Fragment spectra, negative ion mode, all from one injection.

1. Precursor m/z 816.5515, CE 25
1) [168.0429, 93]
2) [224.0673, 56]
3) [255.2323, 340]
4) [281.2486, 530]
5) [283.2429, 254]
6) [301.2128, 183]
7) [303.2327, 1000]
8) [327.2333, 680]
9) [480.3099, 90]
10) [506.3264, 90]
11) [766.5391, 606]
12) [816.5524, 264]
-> C47H79NO8P-; most likely C47H80NO8P as [M-H]-. No structure assigned. Confidence 0.99. Retention 8.7 min.
Chance of each structure for C47H80NO8P [M-H]-: 12% CCC=CCC=CCC=CCC=CCC=CCC=CCCC(=O)OCC(COP(=O)(O)OCCN(C)C)OC(=O)CCCCCCCC=CCCCCCCCC; 9% CCC=CCC=CCC=CCC=CCC=CCC=CCCC(=O)OC(COC(=O)CCCCCCCC=CCCCCCCCC)COP(=O)(O)OCCN(C)C; 4% CCC=CCC=CCC=CCC=CCC=CCCCC(=O)OCC(COP(=O)(O)OCCN(C)C)OC(=O)CCCCCCCCCC=CCC=CCCCCC; 75% none of these
Peak assignments: 816.5524 C47H79NO8P- precursor; 766.5391 C43H77NO8P-; 506.3264 C32H44NO4-; 480.3099 C23H47NO7P-; 327.2333 C22H31O2-; 303.2327 C20H31O2-; 283.2429 C21H31-; 281.2486 C18H33O2-; 255.2323 C16H31O2-; 168.0429 C4H11NO4P-

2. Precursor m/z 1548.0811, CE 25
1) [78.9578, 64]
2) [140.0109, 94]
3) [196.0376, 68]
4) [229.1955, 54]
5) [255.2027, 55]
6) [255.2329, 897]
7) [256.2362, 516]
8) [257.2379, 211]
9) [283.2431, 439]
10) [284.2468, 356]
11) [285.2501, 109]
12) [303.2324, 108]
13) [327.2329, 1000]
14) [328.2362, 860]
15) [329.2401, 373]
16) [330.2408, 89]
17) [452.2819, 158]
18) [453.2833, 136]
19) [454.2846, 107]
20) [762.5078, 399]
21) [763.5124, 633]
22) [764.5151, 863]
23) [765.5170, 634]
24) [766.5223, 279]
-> Best ion formula, uncertain: C84H157O20P2-. Another ion of the same compound would help confirm this. Much of the strong signal is not assigned to this ion. Retention 8.7 min.

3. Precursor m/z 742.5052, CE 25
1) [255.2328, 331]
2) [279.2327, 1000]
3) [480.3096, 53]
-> C40H73NO9P-; most likely C40H74NO9P as [M-H]-. No structure assigned. Confidence 0.81. Retention 8.9 min.
Chance of each structure for C40H74NO9P [M-H]-: 16% CCCCCC=CCC=CCCCCCCCC(=O)OC(COC(=O)CCCCCCCCCCCCCCC)COP(=O)(O)OCCNC=O (in silico); 84% none of these
Peak assignments: 480.3096 C23H47NO7P-; 279.2327 C18H31O2-; 255.2328 C16H31O2-

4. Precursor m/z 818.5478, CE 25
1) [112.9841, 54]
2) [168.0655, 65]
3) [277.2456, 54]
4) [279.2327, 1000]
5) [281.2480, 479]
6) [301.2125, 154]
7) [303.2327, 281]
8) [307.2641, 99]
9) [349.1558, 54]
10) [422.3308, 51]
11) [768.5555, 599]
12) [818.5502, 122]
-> Best ion formula, uncertain: C44H82ClNO8P-. Confidence 0.66. Retention 9.0 min.
Peak assignments: 818.5502 C44H82ClNO8P- precursor; 349.1558 C13H31ClO6P-; 307.2641 C20H35O2-; 303.2327 C20H31O2-; 281.2480 C18H33O2-; 279.2327 C18H31O2-; 168.0655 C8H10NO3-

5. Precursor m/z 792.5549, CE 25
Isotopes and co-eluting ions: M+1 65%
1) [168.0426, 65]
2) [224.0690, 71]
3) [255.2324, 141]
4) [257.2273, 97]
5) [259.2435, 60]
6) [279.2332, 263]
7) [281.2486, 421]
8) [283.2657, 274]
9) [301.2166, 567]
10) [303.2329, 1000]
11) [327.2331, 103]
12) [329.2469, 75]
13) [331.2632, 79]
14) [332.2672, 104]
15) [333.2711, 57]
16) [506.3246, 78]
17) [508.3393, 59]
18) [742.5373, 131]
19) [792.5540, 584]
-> [M-H]- of C45H80NO8P; a weak lead is PE-NMe2(20:4(8Z,11Z,14Z,17Z)/18:1(11Z)), CCC=CCC=CCC=CCC=CCCCCCCC(=O)OCC(COP(=O)(O)OCCN(C)C)OC(=O)CCCCCCCCCC=CCCCCCC or something close to it. Confidence 0.52. Retention 9.0 min.
Chance of each structure for C45H80NO8P [M-H]-: 9% PE-NMe2(20:4(8Z,11Z,14Z,17Z)/18:1(11Z)), CCC=CCC=CCC=CCC=CCCCCCCC(=O)OCC(COP(=O)(O)OCCN(C)C)OC(=O)CCCCCCCCCC=CCCCCCC; 8% PE-NMe2(18:1(11Z)/20:4(8Z,11Z,14Z,17Z)), CCC=CCC=CCC=CCC=CCCCCCCC(=O)OC(COC(=O)CCCCCCCCCC=CCCCCCC)COP(=O)(O)OCCN(C)C; 83% none of these
Peak assignments: 792.5540 C45H79NO8P- precursor; 742.5373 C41H77NO8P-; 508.3393 C25H51NO7P-; 506.3246 C25H49NO7P-; 331.2632 C22H35O2-; 327.2331 C22H31O2-; 303.2329 C20H31O2-; 301.2166 C20H29O2-; 281.2486 C18H33O2-; 279.2332 C18H31O2-; 259.2435 C19H31-; 257.2273 C19H29-; 255.2324 C16H31O2-; 224.0690 C7H15NO5P-; 168.0426 C4H11NO4P-

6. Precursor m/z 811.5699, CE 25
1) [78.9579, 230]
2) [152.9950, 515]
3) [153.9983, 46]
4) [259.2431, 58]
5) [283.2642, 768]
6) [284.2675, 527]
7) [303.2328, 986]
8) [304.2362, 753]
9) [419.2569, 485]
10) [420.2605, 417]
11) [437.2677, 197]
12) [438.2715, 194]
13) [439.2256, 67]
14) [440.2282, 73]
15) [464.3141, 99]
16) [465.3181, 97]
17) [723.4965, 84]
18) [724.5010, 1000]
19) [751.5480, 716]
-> Ion formula C45H81NO9P-; adduct and structure open. The selected precursor is its M+1 isotope peak. The spectrum may be mixed. Retention 9.1 min.

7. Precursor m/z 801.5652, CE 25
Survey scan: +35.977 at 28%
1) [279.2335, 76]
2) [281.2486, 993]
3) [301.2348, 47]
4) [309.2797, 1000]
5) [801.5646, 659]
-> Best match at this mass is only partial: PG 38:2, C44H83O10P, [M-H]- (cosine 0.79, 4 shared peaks). Retention 9.2 min.

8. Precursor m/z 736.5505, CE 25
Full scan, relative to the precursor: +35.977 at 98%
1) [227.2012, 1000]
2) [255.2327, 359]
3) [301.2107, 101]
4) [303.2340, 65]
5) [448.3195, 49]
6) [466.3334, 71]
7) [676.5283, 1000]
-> A weak lead: PC O-30:0, C38H78NO7P, [M+HCOO]-. Confidence 0.70. Retention 9.2 min.
Peak assignments: 676.5283 C37H75NO7P-; 448.3195 C23H47NO5P-; 255.2327 C16H31O2-; 227.2012 C14H27O2-

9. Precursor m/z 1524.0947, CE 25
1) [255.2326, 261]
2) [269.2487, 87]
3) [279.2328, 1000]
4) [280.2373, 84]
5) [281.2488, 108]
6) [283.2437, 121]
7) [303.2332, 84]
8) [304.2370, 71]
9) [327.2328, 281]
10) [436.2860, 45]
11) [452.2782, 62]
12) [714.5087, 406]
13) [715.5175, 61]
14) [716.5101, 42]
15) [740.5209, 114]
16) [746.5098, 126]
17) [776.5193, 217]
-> Best ion formula, uncertain: C86H157O17P2-. Another ion of the same compound would help confirm this. Confidence 0.65. Retention 9.2 min.
Peak assignments: 327.2328 C22H31O2-; 303.2332 C20H31O2-; 283.2437 C21H31-; 281.2488 C18H33O2-; 279.2328 C18H31O2-; 269.2487 C17H33O2-; 255.2326 C16H31O2-

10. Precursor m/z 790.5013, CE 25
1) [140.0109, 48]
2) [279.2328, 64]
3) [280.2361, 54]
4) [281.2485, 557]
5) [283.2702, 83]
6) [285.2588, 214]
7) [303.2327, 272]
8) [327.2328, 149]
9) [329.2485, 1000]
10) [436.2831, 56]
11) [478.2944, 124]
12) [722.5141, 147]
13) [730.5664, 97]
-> A weak lead: PE O-36:5, C41H74NO7P, [M-H+HCOONa]-. Another ion of the same compound would help confirm this. Confidence 0.52. The spectrum may be mixed. Retention 9.6 min.
Peak assignments: 722.5141 C41H73NO7P-; 329.2485 C22H33O2-; 327.2328 C22H31O2-; 303.2327 C20H31O2-; 285.2588 C21H33-; 281.2485 C18H33O2-; 279.2328 C18H31O2-

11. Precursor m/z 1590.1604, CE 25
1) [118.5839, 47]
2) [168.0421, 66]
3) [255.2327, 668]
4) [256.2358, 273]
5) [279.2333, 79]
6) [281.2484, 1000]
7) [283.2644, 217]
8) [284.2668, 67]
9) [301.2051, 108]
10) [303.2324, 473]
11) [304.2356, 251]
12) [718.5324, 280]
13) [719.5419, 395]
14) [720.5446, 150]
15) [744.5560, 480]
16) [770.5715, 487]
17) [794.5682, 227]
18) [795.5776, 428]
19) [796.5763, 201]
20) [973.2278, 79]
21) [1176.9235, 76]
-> Best ion formula, uncertain: C88H167O19P2-. Much of the strong signal is not assigned to this ion. Retention 9.8 min.

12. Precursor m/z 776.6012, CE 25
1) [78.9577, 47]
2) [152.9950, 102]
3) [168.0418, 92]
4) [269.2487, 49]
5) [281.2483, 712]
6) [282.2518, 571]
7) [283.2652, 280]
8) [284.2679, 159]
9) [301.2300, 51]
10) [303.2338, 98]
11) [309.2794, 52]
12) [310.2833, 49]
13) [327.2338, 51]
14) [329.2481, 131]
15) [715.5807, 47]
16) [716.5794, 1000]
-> Ion formula C42H84N2O8P-; adduct and structure open. The selected precursor is its M+1 isotope peak. The spectrum may be mixed. Retention 10.0 min.

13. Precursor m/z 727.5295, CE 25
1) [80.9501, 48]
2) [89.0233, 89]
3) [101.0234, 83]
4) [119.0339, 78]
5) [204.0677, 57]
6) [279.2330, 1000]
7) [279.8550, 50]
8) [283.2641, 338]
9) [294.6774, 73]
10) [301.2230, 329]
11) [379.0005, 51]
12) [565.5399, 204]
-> [M-H]- of C41H77O8P; probably CCCCCC=CCC=CCCCCCCCC(=O)OC(COC(=O)CCCCCCCCCCCCCCCCC)COP(=O)(O)OCC or a near isomer. Confidence 0.75. Retention 10.1 min.
Chance of each structure for C41H77O8P [M-H]-: 10% CCCCCC=CCC=CCCCCCCCC(=O)OC(COC(=O)CCCCCCCCCCCCCCCCC)COP(=O)(O)OCC; 90% none of these
Peak assignments: 283.2641 C18H35O2-; 279.2330 C18H31O2-; 101.0234 C4H5O3-; 89.0233 C3H5O3-

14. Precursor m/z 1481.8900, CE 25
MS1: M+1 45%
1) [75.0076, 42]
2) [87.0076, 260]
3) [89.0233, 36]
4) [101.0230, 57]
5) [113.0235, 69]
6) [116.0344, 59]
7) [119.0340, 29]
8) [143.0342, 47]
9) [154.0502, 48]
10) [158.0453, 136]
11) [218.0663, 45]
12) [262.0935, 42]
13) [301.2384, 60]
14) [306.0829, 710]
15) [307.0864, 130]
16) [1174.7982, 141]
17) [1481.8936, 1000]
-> [M-H]- of C73H131N3O27; a weak lead is CCCCCCCCC=CCCCCCCCCCCCCCC(=O)NC(COC1OC(CO)C(OC2OC(CO)C(OC3OC(CO)C(O)C(O)C3NC(C)=O)C(OC3(C(=O)O)CC(O)C(NC(=O)CO)C(C(O)C(O)CO)O3)C2O)C(O)C1O)C(O)C=CCCCCCCCCCCCCC or something close to it. The selected precursor is its M+1 isotope peak. Confidence 0.55. Retention 10.2 min.

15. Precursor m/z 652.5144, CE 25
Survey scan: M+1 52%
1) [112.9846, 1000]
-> Reads as inorganic or metal-containing ion. Confidence 0.65. Retention 10.3 min.

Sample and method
Species: Mus musculus
MS platform: Thermo Q Exactive Plus Orbitrap
Preparation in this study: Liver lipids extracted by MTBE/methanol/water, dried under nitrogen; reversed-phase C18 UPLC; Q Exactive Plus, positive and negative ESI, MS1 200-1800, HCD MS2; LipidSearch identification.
Method: negative mode, reversed phase C18
Treatment: 24 h fasting then N-acetylcysteine
Genotype: wild type
Material: liver
Time: 3 h NAC
Title: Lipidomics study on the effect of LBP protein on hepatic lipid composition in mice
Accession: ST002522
